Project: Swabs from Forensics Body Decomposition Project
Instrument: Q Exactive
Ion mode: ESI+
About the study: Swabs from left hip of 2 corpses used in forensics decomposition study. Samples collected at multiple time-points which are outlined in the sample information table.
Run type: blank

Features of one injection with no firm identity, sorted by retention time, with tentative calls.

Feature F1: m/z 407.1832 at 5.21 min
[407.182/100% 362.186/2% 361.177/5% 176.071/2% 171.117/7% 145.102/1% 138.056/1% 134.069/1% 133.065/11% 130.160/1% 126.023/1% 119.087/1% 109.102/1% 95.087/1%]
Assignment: Small ions: 171.117 C13H15+, 138.056 C7H8NO2+, 130.160 C8H20N+, 109.102 C8H13+. No formula scored well. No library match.

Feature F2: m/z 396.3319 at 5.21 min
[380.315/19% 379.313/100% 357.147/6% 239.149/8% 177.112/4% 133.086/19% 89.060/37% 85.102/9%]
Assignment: Ion formula C20H46NO6+; adduct and structure open. This scan alone may not settle the call. Much of the strong signal is not assigned to this ion.

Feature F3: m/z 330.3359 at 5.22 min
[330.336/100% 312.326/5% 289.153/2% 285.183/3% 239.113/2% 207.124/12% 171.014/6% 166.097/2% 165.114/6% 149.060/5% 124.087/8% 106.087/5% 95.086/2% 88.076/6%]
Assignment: Ion formula C20H44NO2+; adduct and structure open. This scan alone may not settle the call.

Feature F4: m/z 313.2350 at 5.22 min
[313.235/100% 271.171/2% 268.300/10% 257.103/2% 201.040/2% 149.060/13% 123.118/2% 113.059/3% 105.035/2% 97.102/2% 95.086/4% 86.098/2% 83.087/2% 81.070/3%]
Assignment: Small ions: 95.086 C7H11+, 81.070 C6H9+. No formula scored well. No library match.

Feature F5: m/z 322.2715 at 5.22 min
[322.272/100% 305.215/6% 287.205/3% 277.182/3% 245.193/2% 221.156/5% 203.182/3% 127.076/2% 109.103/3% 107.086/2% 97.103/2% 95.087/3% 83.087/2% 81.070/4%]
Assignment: Small ions: 107.086 C8H11+, 81.070 C6H9+. No formula scored well. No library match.

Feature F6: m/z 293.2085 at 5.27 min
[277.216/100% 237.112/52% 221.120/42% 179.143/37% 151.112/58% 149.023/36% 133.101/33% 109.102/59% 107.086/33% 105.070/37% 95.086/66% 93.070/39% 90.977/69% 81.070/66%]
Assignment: Small ions: 109.102 C8H13+, 95.086 C7H11+, 93.070 C7H9+, 81.070 C6H9+. No formula scored well. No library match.

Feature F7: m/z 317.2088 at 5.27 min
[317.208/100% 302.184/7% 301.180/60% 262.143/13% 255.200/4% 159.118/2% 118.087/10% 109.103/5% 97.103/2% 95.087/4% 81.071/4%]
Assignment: Ion formula C18H30NaO3+; adduct and structure open. Another ion of the same compound would help confirm this.

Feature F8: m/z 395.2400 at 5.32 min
[395.239/100% [C20H36NaO6+ (precursor)] 379.314/17% 350.238/11% 349.235/42% [C19H34NaO4+ loss of CH2O2] 349.198/4% 329.209/2% 304.236/2% 303.229/12% [C18H32NaO2+ loss of C2H4O4] 119.087/2% [C9H11+] 95.087/2% [C7H11+] 89.061/2% [C4H9O2+] 83.087/2% 81.071/2% [C6H9+] 80.949/2%]
Assignment: Ion formula probably C20H36NaO6+. Estimated probability 0.67.

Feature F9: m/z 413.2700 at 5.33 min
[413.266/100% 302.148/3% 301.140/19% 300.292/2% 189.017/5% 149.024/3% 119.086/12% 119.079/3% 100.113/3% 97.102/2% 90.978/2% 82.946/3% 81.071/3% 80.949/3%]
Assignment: Small ions: 119.086 C9H11+, 100.113 C6H14N+. No formula scored well. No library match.

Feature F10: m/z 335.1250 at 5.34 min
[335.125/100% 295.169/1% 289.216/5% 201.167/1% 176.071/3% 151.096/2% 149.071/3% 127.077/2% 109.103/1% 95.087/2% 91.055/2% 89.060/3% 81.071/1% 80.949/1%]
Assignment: Ion formula probably C19H20NaO4+.

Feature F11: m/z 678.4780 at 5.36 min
[678.480/8% [C35H68NO11+ (precursor)] 661.454/7% [C35H65O11+ loss of NH3] 292.235/7% 291.232/32% [C19H31O2+] 247.205/20% [C17H27O+] 177.112/22% [C8H17O4+] 165.091/9% [C10H13O2+] 147.081/8% [C10H11O+] 133.086/69% [C6H13O3+] 131.070/8% [C6H11O3+] 121.065/14% [C8H9O+] 89.060/100% [C4H9O2+] 87.045/21% [C4H7O2+] 85.102/19% [C6H13+]]
Assignment: [M+NH4]+ of C35H64O11; a weak lead is CCCCCCCCCc1ccc(OCCOCCOCCOCCOCCOCCOCCOCCOCCOCCO)cc1 or something close to it. Class: Phenol ethers. Estimated probability 0.52.
Structure candidates for C35H64O11 [M+NH4]+, most likely first: CCCCCCCCCc1ccc(OCCOCCOCCOCCOCCOCCOCCOCCOCCOCCO)cc1 (0.18) | CCCCCCC(C)(C)c1ccc(OCCOCCOCCOCCOCCOCCOCCOCCOCCOCCO)cc1 (0.14) | CC(C)CC(C)CC(C)c1ccc(OCCOCCOCCOCCOCCOCCOCCOCCOCCOCCO)cc1 (0.06) | none of these (0.62)

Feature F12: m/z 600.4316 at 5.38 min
[600.432/24% [C29H62NO11+ (precursor)] 555.411/7% [C28H59O10+ loss of CH3NO] 273.243/6% [C16H33O3+] 229.216/9% [C14H29O2+] 205.107/15% [C9H17O5+] 185.190/6% [C12H25O+] 177.112/19% [C8H17O4+] 133.086/49% [C6H13O3+] 117.091/9% [C6H13O2+] 99.118/6% 89.060/100% [C4H9O2+] 87.045/7% [C4H7O2+] 85.102/37% [C6H13+] 83.087/5%]
Assignment: Ion formula probably C29H62NO11+. The call may need more than this one scan. Estimated probability 0.68.
Structure candidates for C29H58O11 [M+NH4]+, most likely first: CCCCCCCCCCOCCOCCOCCOCCOCCOCCOCCOCCOCCC(=O)O (0.21) | CCCCCCCCCCOCCOCCOCCOCCOCCOCCOCCOCCOCC(=O)OC (0.04) | none of these (0.75)

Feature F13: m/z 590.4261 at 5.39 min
[574.404/7% 573.399/16% [C31H57O9+ loss of NH3] 447.259/9% [C22H39O9+ loss of C9H21N] 292.235/8% 291.232/37% [C19H31O2+] 247.205/26% [C17H27O+] 177.112/22% 165.091/18% [C10H13O2+] 147.080/11% [C10H11O+] 133.086/73% 121.065/26% [C8H9O+] 89.060/100% 87.045/15% [C4H7O2+] 85.102/24% [C6H13+]]
Assignment: [M+NH4]+ of C31H56O9; a weak lead is CCCCCCCCCc1ccc(OCCOCCOCCOCCOCCOCCOCCOCCO)cc1 or something close to it. Class: Phenol ethers. Estimated probability 0.52.
Structure candidates for C31H56O9 [M+NH4]+, most likely first: CCCCCCCCCc1ccc(OCCOCCOCCOCCOCCOCCOCCOCCO)cc1 (0.30) | CCCCCCC(C)(C)c1ccc(OCCOCCOCCOCCOCCOCCOCCOCCO)cc1 (0.20) | none of these (0.50)

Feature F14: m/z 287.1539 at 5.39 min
[287.154/23% [C20H19N2+ (precursor)] 195.091/5% [C13H11N2+ loss of C7H8] 182.092/12% 181.088/75% [C13H11N+•] 180.081/100% [C13H10N+ loss of C7H9N]]
Assignment: Likely formula C20H18N2 ([M+H]+, ion C20H19N2+). Estimated probability 0.72.

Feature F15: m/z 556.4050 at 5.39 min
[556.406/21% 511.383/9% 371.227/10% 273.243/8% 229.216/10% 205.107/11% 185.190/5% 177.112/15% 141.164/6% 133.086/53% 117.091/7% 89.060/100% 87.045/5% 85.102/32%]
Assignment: Formula candidates: C27H58NO10+ 0.65. If right, neutral C27H54O10, [M+NH4]+. Under C27H58NO10+: fragments: 511.383 C26H55O9+, 371.227 C16H35O9+, 273.243 C16H33O3+, 229.216 C14H29O2+, 205.107 C9H17O5+, 185.190 C12H25O+, 177.112 C8H17O4+, 141.164 C10H21+, 133.086 C6H13O3+, 117.091 C6H13O2+, 89.060 C4H9O2+, 87.045 C4H7O2+, 85.102 C6H13+. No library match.

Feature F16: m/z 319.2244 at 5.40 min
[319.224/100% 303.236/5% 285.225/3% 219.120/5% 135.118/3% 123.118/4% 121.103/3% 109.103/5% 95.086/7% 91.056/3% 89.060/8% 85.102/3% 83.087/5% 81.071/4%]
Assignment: Likely formula C18H32O3 ([M+Na]+, ion C18H32NaO3+).

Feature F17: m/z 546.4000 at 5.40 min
[529.373/22% [C29H53O8+ loss of NH3] 403.232/18% [C20H35O8+ loss of C9H21N] 335.257/8% 291.232/33% [C19H31O2+] 247.205/24% [C17H27O+] 209.117/13% [C12H17O3+] 177.112/21% 165.091/24% [C10H13O2+] 147.080/13% [C10H11O+] 133.086/75% 121.065/35% [C8H9O+] 89.060/100% 87.045/10% [C4H7O2+] 85.102/22% [C6H13+]]
Assignment: [M+NH4]+ of C29H52O8; a weak lead is CCCCCCCCCc1ccc(OCCOCCOCCOCCOCCOCCOCCO)cc1 or something close to it. Class: Benzene and substituted derivatives. Estimated probability 0.52.
Structure candidates for C29H52O8 [M+NH4]+, most likely first: CCCCCCCCCc1ccc(OCCOCCOCCOCCOCCOCCOCCO)cc1 (0.22) | CCCCCCC(C)(C)c1ccc(OCCOCCOCCOCCOCCOCCOCCO)cc1 (0.18) | none of these (0.60)

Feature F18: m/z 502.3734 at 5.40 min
[486.351/9% 485.347/30% [C27H49O7+ loss of NH3] 360.209/12% 359.206/48% [C18H31O7+ loss of C9H21N] 291.232/32% 247.205/24% [C17H27O+] 209.117/13% [C12H17O3+] 177.112/20% 165.091/40% [C10H13O2+] 147.080/12% [C10H11O+] 133.086/73% 121.065/59% [C8H9O+] 89.060/100% 85.102/23% [C6H13+]]
Assignment: [M+NH4]+ of C27H48O7; a weak lead is CCCCCCCCCc1ccc(OCCOCCOCCOCCOCCOCCO)cc1 or something close to it. Class: Benzene and substituted derivatives. Estimated probability 0.51.
Structure candidates for C27H48O7 [M+NH4]+, most likely first: CCCCCCC(C)(C)c1ccc(OCCOCCOCCOCCOCCOCCO)cc1 (0.21) | CCCCCCCCCc1ccc(OCCOCCOCCOCCOCCOCCO)cc1 (0.14) | none of these (0.65)

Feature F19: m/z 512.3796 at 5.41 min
[512.379/18% [C25H54NO9+ (precursor)] 468.362/7% 467.358/18% [C24H51O8+ loss of CH3NO] 327.201/20% [C14H31O8+ loss of C11H23NO] 273.242/7% [C16H33O3+] 256.264/6% [C16H34NO+] 229.216/11% [C14H29O2+] 205.107/7% [C9H17O5+] 200.237/10% [C13H30N+] 177.112/21% [C8H17O4+] 133.086/57% [C6H13O3+] 117.091/6% [C6H13O2+] 89.060/100% [C4H9O2+] 85.102/34% [C6H13+]]
Assignment: Likely formula C25H50O9 ([M+NH4]+, ion C25H54NO9+). Class: Carboxylic acids and derivatives. This scan alone may not settle the call. Estimated probability 0.81.

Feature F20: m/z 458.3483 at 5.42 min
[442.323/10% 441.320/31% [C25H45O6+ loss of NH3] 316.183/24% 315.180/100% [C16H27O6+ loss of C9H21N] 291.232/23% 247.205/15% [C17H27O+] 209.117/17% [C12H17O3+] 177.112/9% 165.091/53% [C10H13O2+] 147.082/9% 133.086/67% 121.065/74% [C8H9O+] 89.060/83% 85.102/24% [C6H13+]]
Assignment: [M+NH4]+ of C25H44O6; a weak lead is CCCCCCCCCc1ccc(OCCOCCOCCOCCOCCO)cc1 or something close to it. Class: Benzene and substituted derivatives. Estimated probability 0.51.
Structure candidates for C25H44O6 [M+NH4]+, most likely first: CCCCCCC(C)(C)c1ccc(OCCOCCOCCOCCOCCO)cc1 (0.28) | CCCCCCCCCc1ccc(OCCOCCOCCOCCOCCO)cc1 (0.14) | none of these (0.58)

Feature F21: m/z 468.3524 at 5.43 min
[468.353/10% [C23H50NO8+ (precursor)] 424.333/8% 423.331/27% [C22H47O7+ loss of CH3NO] 284.178/5% 283.175/30% [C12H27O7+ loss of C11H23NO] 229.216/9% [C14H29O2+] 195.123/5% [C8H19O5+] 177.112/19% [C8H17O4+] 141.166/5% 133.086/55% [C6H13O3+] 90.064/5% 89.060/100% [C4H9O2+] 85.102/29% [C6H13+] 83.086/5% [C6H11+]]
Assignment: Ion formula probably C23H50NO8+. The call may need more than this one scan. Estimated probability 0.51.

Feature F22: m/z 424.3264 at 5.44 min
[424.325/5% [C21H46NO7+ (precursor)] 380.309/11% 379.305/35% [C20H43O6+ loss of CH3NO] 240.152/5% 239.149/39% [C10H23O6+ loss of C11H23NO] 229.216/8% [C14H29O2+ loss of C7H17NO5] 177.112/14% [C8H17O4+] 151.096/5% [C6H15O4+] 134.089/4% 133.086/60% [C6H13O3+] 90.064/5% 89.060/100% [C4H9O2+] 85.102/27% [C6H13+] 83.086/3%]
Assignment: Ion formula probably C21H46NO7+. Estimated probability 0.58.
Structure candidates for C21H42O7 [M+NH4]+, most likely first: CCCCCCCCCCOCCOCCOCCOCCOCCOC=O (in silico) (0.13) | none of these (0.87)

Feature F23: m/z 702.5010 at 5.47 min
[702.498/28% [C34H72NO13+ (precursor)] 563.514/8% 243.232/11% [C15H31O2+] 205.107/15% [C9H17O5+] 184.074/9% 177.112/17% [C8H17O4+] 133.086/42% [C6H13O3+] 117.091/15% [C6H13O2+] 117.055/8% [C5H9O3+] 97.102/10% [C7H13+] 89.060/100% [C4H9O2+] 87.045/7% 85.102/39% [C6H13+] 83.087/7%]
Assignment: [M+NH4]+ of C34H68O13; a weak lead is CCCCCCCCCCCC(=O)OCCOCCOCCOCCOCCOCCOCCOCCOCCOCCOCCO or something close to it. This scan alone may not settle the call. Estimated probability 0.54.
Structure candidates for C34H68O13 [M+NH4]+, most likely first: CCCCCCCCCCCC(=O)OCCOCCOCCOCCOCCOCCOCCOCCOCCOCCOCCO (0.54) | none of these (0.46)

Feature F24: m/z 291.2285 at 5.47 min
[291.229/100% [C17H32NaO2+ (precursor)] 275.240/6% 273.225/9% 257.226/12% 255.210/7% 199.148/8% 161.060/9% 135.117/7% [C10H15+ loss of C7H17NaO2] 109.101/12% [C8H13+ loss of C9H19NaO2] 107.086/7% [C8H11+ loss of C9H21NaO2] 95.086/15% [C7H11+ loss of C10H21NaO2] 89.060/10% 85.065/7% [C5H9O+] 81.070/13% [C6H9+]]
Assignment: Ion formula probably C17H32NaO2+. This scan alone may not settle the call. Estimated probability 0.68.

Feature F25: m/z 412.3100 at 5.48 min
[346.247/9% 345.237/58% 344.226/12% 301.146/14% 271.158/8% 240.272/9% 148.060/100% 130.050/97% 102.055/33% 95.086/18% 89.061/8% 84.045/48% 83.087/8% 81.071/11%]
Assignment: Small ions: 130.050 C5H8NO3+, 102.055 C4H8NO2+, 95.086 C7H11+, 84.045 C4H6NO+, 81.071 C6H9+. No formula scored well. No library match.

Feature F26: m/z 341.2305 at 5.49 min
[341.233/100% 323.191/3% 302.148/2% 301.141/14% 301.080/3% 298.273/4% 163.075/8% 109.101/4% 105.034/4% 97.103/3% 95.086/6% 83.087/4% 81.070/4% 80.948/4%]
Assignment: Ion formula C17H34NaO5+; adduct and structure open. Another ion of the same compound would help confirm this.

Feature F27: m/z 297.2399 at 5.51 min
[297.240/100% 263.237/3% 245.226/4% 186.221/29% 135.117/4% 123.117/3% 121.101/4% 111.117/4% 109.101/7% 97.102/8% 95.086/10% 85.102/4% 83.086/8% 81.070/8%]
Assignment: Small ions: 97.102 C7H13+, 95.086 C7H11+, 85.102 C6H13+, 83.086 C6H11+, 81.070 C6H9+. No formula scored well. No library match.

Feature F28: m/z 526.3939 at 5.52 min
[526.393/13% [C26H56NO9+ (precursor)] 481.373/15% [C25H53O8+ loss of CH3NO] 327.201/18% [C14H31O8+ loss of C12H25NO] 287.258/6% [C17H35O3+] 243.232/9% [C15H31O2+] 205.107/6% [C9H17O5+] 177.112/20% [C8H17O4+] 134.089/4% 133.086/58% [C6H13O3+] 117.091/6% [C6H13O2+] 97.102/5% [C7H13+] 90.064/5% 89.060/100% [C4H9O2+] 85.102/27% [C6H13+]]
Assignment: Likely formula C26H52O9 ([M+NH4]+, ion C26H56NO9+). Class: Carboxylic acids and derivatives. Estimated probability 0.81.
Structure candidates for C26H52O9 [M+NH4]+, most likely first: CCCCCCCCCCCOCCOCCOCCOCCOCCOCCOCCOC=O (in silico) (0.14) | none of these (0.86)

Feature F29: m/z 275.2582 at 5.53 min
[235.173/4% 231.211/6% 149.134/5% 135.118/6% 121.101/7% [C9H13+ loss of C7H22O3] 119.087/5% 109.102/8% [C8H13+ loss of C8H22O3] 107.071/76% [C4H11O3+ loss of C12H24] 95.086/8% [C7H11+ loss of C9H24O3] 93.071/5% 90.064/5% 89.060/100% 85.102/35% [C6H13+ loss of C10H22O3] 81.071/9% [C6H9+ loss of C10H26O3]]
Assignment: Likely 2-(2-dodecoxyethoxy)ethanol, CCCCCCCCCCCCOCCOCCO or a close isomer (C16H34O3, [M+H]+). Class: Organooxygen compounds. Estimated probability 0.72.
Structure candidates for C16H34O3 [M+H]+, most likely first: 2-(2-dodecoxyethoxy)ethanol, CCCCCCCCCCCCOCCOCCO (0.72) | none of these (0.28)
